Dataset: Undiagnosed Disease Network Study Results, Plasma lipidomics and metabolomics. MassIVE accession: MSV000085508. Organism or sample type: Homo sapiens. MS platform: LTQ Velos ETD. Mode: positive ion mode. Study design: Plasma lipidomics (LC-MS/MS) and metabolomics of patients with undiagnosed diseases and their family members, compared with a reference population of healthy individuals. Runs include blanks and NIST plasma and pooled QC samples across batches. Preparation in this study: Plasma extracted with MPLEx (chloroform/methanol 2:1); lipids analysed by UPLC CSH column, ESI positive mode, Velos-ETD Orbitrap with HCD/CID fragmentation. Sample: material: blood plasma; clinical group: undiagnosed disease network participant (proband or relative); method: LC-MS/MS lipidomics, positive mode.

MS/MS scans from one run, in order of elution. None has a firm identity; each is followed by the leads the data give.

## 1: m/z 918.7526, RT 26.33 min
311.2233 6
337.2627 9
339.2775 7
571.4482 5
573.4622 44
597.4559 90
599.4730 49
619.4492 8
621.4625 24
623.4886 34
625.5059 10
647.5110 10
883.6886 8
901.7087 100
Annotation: Tentative composition C59H100NO6+.

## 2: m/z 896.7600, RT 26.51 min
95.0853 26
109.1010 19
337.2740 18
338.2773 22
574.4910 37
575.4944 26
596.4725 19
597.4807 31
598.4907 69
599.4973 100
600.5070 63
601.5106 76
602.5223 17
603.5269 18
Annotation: Tentative composition C57H100NO6+. The selected precursor is its M+2 isotope peak.

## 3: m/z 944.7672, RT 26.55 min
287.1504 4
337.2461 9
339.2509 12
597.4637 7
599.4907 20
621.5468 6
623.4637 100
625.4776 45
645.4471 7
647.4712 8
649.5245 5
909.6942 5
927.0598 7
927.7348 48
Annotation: The ion is C61H102NO6+. This scan alone may not settle the call.

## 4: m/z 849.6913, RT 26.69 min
95.0853 1 C7H11+
263.2368 1 C18H31O+
545.4559 1 C35H61O4+
547.4721 13 C35H63O4+
548.4758 1
567.4385 1
569.4547 15
570.4576 1
571.4709 1
573.4880 3 C37H65O4+
595.4702 4
599.5035 6 C39H67O4+
621.4860 9 C39H66NaO4+
849.6937 100 precursor
Annotation: Tentative composition C53H94NaO6+.

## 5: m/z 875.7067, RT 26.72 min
573.4323 10
593.4344 10
595.3946 100 C35H56NaO6+
596.3901 8
597.4132 9
599.4619 7 C36H64NaO5+
621.4189 73
622.4187 6
623.4344 2
857.6328 2
858.6974 2
Annotation: Tentative composition C55H96NaO6+.

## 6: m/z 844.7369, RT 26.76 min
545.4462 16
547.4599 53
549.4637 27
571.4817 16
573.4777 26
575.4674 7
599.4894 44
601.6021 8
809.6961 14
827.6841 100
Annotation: The ion is C53H98NO6+. This scan alone may not settle the call.

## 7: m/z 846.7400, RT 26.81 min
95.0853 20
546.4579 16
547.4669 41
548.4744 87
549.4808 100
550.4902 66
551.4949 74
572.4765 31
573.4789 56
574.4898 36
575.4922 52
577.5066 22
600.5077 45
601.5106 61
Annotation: Tentative composition C53H98NO6+. The selected precursor is its M+2 isotope peak.

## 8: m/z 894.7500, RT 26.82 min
311.2474 7
313.2075 6
547.4794 7
549.5009 100 C39H65O+
573.4844 32
575.5103 37
595.5124 10
597.4880 11 C39H65O4+
599.5104 14
621.4793 22
623.5045 13 C41H67O4+
649.5049 6
877.7250 73 C57H97O6+ loss of NH3
894.7568 8 precursor
Annotation: Tentative composition C57H100NO6+. Class: Glycerolipids. Estimated probability 0.80.

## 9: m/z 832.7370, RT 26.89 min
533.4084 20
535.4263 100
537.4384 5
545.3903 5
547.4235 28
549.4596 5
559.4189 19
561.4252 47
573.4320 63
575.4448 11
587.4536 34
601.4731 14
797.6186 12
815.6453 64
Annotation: The ion is C52H98NO6+. This scan alone may not settle the call. Much of the strong signal is not assigned to this ion.

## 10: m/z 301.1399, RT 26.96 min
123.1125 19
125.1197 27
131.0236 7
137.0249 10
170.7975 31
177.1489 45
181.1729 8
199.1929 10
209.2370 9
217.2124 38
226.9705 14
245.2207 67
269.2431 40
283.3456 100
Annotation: The ion is C16H22NaO4+. This ion alone may not settle the call.

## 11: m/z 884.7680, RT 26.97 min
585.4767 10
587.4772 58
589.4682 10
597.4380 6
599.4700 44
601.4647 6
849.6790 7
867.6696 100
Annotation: Tentative composition C56H102NO6+. This scan alone may not settle the call. Much of the strong signal is not assigned to this ion.

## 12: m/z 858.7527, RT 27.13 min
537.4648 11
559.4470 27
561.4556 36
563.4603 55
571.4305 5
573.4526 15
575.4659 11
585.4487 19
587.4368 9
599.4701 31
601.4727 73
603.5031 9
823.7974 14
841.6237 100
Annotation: Tentative composition C54H100NO6+. Much of the strong signal is not assigned to this ion.

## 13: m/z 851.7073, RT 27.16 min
547.4661 2
549.4969 5
569.4531 20 C35H62NaO4+
570.6300 2
571.4879 37
572.5385 2
573.4775 3
575.4707 2
595.4695 29 C37H64NaO4+
596.4838 1
597.4977 24
601.4913 3
623.5217 25
851.7199 100
Annotation: Tentative composition C53H96NaO6+. Class: Glycerolipids. This scan alone may not settle the call. Estimated probability 0.87.

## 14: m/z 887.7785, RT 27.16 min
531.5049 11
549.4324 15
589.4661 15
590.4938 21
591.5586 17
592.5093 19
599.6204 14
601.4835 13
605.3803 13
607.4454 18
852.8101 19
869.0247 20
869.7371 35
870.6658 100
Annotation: Tentative composition C55H103N2O6+. This ion alone may not settle the call.

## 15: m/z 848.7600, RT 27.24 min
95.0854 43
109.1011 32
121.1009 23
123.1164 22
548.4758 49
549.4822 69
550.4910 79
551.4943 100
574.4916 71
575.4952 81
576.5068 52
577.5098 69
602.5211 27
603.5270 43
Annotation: The ion is C53H100NO6+. The selected precursor is its M+2 isotope peak.

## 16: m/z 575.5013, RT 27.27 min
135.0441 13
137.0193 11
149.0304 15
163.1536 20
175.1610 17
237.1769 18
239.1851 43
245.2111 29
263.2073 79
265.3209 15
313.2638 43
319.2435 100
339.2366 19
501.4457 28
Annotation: The ion is C37H67O4+. This scan alone may not settle the call. Much of the strong signal is not assigned to this ion.

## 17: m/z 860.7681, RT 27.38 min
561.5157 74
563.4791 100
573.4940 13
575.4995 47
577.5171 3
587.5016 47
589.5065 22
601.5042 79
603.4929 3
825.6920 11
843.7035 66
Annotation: The ion is C54H102NO6+.

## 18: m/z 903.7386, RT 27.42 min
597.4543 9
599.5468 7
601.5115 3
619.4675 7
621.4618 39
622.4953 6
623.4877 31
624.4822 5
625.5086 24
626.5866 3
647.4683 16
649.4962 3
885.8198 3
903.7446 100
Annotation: The ion is C57H100NaO6+. This scan alone may not settle the call.

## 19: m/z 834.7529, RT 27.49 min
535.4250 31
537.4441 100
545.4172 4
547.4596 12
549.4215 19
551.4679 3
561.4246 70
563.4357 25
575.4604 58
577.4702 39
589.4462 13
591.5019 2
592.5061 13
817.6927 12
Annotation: Tentative composition C52H100NO6+. Much of the strong signal is not assigned to this ion.

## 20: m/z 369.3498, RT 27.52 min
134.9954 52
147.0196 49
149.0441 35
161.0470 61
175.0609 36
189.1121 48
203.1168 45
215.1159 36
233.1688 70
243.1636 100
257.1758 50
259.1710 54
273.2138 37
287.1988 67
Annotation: The ion is C27H45+. This scan alone may not settle the call. Much of the strong signal is not assigned to this ion.

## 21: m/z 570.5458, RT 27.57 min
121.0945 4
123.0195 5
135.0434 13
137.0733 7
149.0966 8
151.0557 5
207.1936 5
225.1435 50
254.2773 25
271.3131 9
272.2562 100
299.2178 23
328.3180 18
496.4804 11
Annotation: Tentative composition C35H72NO4+. This scan alone may not settle the call.

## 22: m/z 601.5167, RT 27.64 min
93.0696 8 C7H9+
95.0853 33 C7H11+
97.1009 10 C7H13+
107.0854 8 C8H11+
109.1010 23 C8H13+
121.1011 18 C9H13+
123.1167 13 C9H15+
135.1168 18 C10H15+
137.1324 8 C10H17+
149.1324 11 C11H17+
247.2421 7 C18H31+
263.2369 17 C18H31O+
265.2525 14 C18H33O+
601.5191 100 precursor
Annotation: C39H69O4+; most likely C39H70O5 as [M+H-H2O]+. No structure assigned. Estimated probability 0.85.

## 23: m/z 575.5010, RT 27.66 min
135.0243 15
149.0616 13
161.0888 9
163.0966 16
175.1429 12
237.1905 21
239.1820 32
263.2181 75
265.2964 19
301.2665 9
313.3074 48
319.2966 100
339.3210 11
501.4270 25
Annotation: Tentative composition C37H67O4+. This scan alone may not settle the call.

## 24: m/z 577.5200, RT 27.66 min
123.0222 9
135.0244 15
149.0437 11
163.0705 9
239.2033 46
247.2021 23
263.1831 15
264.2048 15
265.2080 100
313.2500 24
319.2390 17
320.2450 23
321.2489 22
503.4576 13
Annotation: The ion is C37H69O4+. This scan alone may not settle the call. Much of the strong signal is not assigned to this ion.

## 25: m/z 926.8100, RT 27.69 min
93.0695 11 C7H9+
95.0852 35 C7H11+
97.1009 11 C7H13+
109.1010 24 C8H13+
121.1011 23 C9H13+
123.1166 15 C9H15+
135.1168 20 C10H15+
263.2368 17 C18H31O+
265.2524 19 C18H33O+
599.5031 23 C39H67O4+
601.5193 60 C39H69O4+
603.5343 30 C39H71O4+
627.5342 100 C41H71O4+
629.5504 93 C41H73O4+
Annotation: Tentative composition C59H108NO6+.

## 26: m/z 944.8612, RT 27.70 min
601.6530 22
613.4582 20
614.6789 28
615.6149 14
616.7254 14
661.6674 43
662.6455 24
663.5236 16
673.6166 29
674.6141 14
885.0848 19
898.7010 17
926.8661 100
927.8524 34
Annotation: Tentative composition C60H114NO6+.

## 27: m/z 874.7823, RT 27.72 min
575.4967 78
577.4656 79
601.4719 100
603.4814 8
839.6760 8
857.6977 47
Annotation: The ion is C55H104NO6+. This scan alone may not settle the call. Much of the strong signal is not assigned to this ion.

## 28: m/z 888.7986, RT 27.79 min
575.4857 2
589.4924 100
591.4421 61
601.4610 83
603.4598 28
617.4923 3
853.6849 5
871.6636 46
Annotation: Tentative composition C56H106NO6+. This scan alone may not settle the call. Much of the strong signal is not assigned to this ion.

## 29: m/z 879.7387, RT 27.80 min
573.5266 2
575.5055 9
577.5311 10 C39H70NaO+
578.6055 2
595.4776 4
597.5549 72
598.6016 11
599.5361 65 C38H72NaO3+
600.5356 8
601.5633 11
623.5248 100 C38H71O6+
624.5106 11 C39H69NaO4+•
625.5350 6 C36H74NaO6+
Annotation: Tentative composition C55H100NaO6+. This scan alone may not settle the call. Estimated probability 0.69.
